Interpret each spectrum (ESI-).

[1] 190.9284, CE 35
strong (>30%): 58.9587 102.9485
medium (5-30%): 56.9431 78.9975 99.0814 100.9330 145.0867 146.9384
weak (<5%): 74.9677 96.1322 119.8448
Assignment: Likely inorganic or metal-containing ion. RT = 8.4 min

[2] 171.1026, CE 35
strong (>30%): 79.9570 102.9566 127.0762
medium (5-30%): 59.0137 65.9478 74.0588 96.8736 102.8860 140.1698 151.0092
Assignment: Best ion formula, uncertain: C9H15O3-. Some main peaks are unassigned, so the spectrum may be mixed. The spectrum may be mixed. RT = 8.5 min

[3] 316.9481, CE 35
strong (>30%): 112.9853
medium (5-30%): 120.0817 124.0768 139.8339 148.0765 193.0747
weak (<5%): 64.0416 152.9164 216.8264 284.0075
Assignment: Likely inorganic or metal-containing ion. This scan alone may not settle the call. RT = 8.6 min

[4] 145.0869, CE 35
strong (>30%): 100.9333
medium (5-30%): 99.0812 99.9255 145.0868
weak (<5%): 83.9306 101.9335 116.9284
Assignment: Losses from the precursor: CH2O2 to 99.0812. No confident formula. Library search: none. RT = 8.4 min

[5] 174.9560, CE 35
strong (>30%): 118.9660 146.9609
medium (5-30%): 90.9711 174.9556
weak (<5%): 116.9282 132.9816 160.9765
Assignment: Probably not a sample metabolite as such: calcium adduct ion, CaC3H3O6-. RT = 8.5 min

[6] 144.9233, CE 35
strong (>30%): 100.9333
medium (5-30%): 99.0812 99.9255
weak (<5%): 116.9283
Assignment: Likely inorganic or metal-containing ion. The spectrum may be mixed. RT = 8.5 min

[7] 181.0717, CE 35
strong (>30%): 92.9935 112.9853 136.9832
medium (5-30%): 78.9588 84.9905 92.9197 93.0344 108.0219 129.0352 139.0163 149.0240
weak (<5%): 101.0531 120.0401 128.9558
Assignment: Best ion formula, uncertain: C6H13O6-. Some main peaks are unassigned, so the spectrum may be mixed. RT = 8.5 min

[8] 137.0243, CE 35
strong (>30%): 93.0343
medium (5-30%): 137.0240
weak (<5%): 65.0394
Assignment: Likely formula C7H6O3 ([M-H]-, ion C7H5O3-). RT = 8.4 min.
Fragment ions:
  93.0343: C6H5O- (loss of CO2)
  137.0240: precursor
Structure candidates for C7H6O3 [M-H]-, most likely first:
  0.39 Salicylic acid, O=C(O)c1ccccc1O
  0.13 4-Hydroxybenzoic acid, O=C(O)c1ccc(O)cc1
  0.04 5-oxocyclohexa-1,3-diene-1-carboxylic acid, O=C1C=CC=C(C(=O)O)C1
  0.44 other

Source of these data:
Sample origin: Homo sapiens
Mass spectrometer: Thermo Fusion Tribrid Orbitrap
Study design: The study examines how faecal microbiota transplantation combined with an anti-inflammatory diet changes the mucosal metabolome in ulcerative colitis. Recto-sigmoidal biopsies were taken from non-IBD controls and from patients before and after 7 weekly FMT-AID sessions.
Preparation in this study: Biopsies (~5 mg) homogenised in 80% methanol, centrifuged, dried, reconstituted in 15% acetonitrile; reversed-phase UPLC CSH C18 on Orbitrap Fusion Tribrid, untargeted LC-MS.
Run details: clinical group: ulcerative colitis; material: colon biopsy; treatment: after FMT-AID; sample source: Biopsy
Dataset: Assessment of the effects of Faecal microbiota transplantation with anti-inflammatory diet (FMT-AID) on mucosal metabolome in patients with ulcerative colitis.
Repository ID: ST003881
